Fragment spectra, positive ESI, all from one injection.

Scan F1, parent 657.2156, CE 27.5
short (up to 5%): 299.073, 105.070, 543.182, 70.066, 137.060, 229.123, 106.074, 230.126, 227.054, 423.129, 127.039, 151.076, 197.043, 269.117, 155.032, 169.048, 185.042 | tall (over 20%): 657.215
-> Fragments with one fitting formula: 151.076 C9H11O2+, 137.060 C8H9O2+, 127.039 C6H7O3+, 105.070 C8H9+. No confident formula. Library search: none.

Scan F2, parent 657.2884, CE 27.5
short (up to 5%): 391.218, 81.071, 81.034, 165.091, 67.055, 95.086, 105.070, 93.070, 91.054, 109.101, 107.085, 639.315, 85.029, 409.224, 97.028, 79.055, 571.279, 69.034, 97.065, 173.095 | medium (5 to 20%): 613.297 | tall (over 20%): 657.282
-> Fragments with one fitting formula: 109.101 C8H13+, 107.085 C8H11+, 105.070 C8H9+, 97.065 C6H9O+, 97.028 C5H5O2+, 95.086 C7H11+, 93.070 C7H9+, 91.054 C7H7+, 85.029 C4H5O2+, 81.034 C5H5O+, 79.055 C6H7+, 69.034 C4H5O+, 67.055 C5H7+. No confident formula. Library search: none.

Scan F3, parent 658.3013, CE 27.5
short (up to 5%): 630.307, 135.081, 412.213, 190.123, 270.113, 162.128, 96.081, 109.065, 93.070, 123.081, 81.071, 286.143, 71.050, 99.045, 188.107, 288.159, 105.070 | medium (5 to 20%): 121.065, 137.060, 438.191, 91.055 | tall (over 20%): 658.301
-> Losses from the precursor: CO to 630.307. Fragments with one fitting formula: 162.128 C11H16N+, 137.060 C8H9O2+, 135.081 C9H11O+, 123.081 C8H11O+, 121.065 C8H9O+, 109.065 C7H9O+, 105.070 C8H9+, 93.070 C7H9+, 91.055 C7H7+. Commonly read as 91.055 (benzyl or tropylium), though other structures fit. Formula candidates: C38H44NO9+ (84% of fragment height). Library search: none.

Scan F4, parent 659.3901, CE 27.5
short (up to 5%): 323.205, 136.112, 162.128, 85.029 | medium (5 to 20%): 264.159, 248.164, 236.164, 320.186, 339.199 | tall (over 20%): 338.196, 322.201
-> Formula candidates: C36H55N2O9+ (90% of fragment height). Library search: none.

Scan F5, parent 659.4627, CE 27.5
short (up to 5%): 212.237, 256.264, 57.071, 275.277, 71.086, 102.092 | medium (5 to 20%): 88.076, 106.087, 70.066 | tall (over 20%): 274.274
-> Formula candidates: C38H63N2O7+ (79% of fragment height). Under C38H63N2O7+: peaks explained: 274.274 C16H36NO2+, 212.237 C14H30N+, 106.087 C4H12NO2+, 88.076 C4H10NO+, 70.066 C4H8N+. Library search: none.

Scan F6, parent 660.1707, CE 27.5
short (up to 5%): 153.066 [C7H9N2O2+], 149.006 [C8H5OS+] | medium (5 to 20%): 195.011 [C9H7O3S+], 211.071 [C9H11N2O4+], 393.075 [C17H17N2O7S+], 199.071 [C8H11N2O4+], 179.016 [C9H7O2S+], 585.139 [C24H29N2O13S+], 76.040 [C2H6NO2+], 274.103 [C10H16N3O6+], 99.056 [C4H7N2O+], 236.038 [C11H10NO3S+], 468.107 [C19H22N3O9S+], 194.027 [C9H8NO2S+], 531.128 [C21H27N2O12S+], 207.011 [C10H7O3S+], 84.045 [C4H6NO+], 130.050 [C5H8NO3+] | tall (over 20%): 145.061 [C5H9N2O3+], 264.033 [C12H10NO4S+], 70.030 [C3H4NO+], 660.170 [C26H34N3O15S+ (precursor)]
-> Ion C26H34N3O15S+, likely [M+H]+ of C26H33N3O15S; structure open. Likely class: Carboxylic acids and derivatives. Confidence 0.87.

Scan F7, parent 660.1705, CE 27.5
medium (5 to 20%): 211.071 [C9H11N2O4+], 179.016 [C9H7O2S+], 393.075 [C17H17N2O7S+], 585.138 [C24H29N2O13S+], 199.071 [C8H11N2O4+], 76.040 [C2H6NO2+], 84.045 [C4H6NO+], 207.011 [C10H7O3S+], 99.056 [C4H7N2O+], 274.103 [C10H16N3O6+], 194.027 [C9H8NO2S+], 531.128 [C21H27N2O12S+], 153.066 [C7H9N2O2+], 468.106 [C19H22N3O9S+], 236.037 [C11H10NO3S+], 149.006 [C8H5OS+], 130.050 [C5H8NO3+] | tall (over 20%): 145.061 [C5H9N2O3+], 264.033 [C12H10NO4S+], 660.170 [C26H34N3O15S+ (precursor)], 70.030 [C3H4NO+], 195.011 [C9H7O3S+]
-> Ion C26H34N3O15S+, likely [M+H]+ of C26H33N3O15S; structure open. Likely class: Carboxylic acids and derivatives. Confidence 0.86.

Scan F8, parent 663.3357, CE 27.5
short (up to 5%): 67.055 [C5H7+], 135.117 [C10H15+], 107.086 [C8H11+], 81.071 [C6H9+], 81.034 [C5H5O+], 91.055 [C7H7+], 73.029 [C3H5O2+], 69.034 [C4H5O+], 95.086 [C7H11+], 95.050 [C6H7O+], 85.029 [C4H5O2+], 61.029 [C2H5O2+], 97.029 [C5H5O2+], 105.070 [C8H9+], 145.101 [C11H13+], 119.086 [C9H11+], 243.086 [C11H15O6+] | medium (5 to 20%): 439.193 [C20H32NaO9+], 465.209 [C22H34NaO9+], 79.055 [C6H7+], 93.071 [C7H9+] | tall (over 20%): 663.334 [C33H52NaO12+ (precursor)]
-> Ion C33H52NaO12+, likely [M+Na]+ of C33H52O12; structure open. Confidence 0.79.

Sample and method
Source given for the study: Stemona japonica
Instrument: Q Exactive
Project: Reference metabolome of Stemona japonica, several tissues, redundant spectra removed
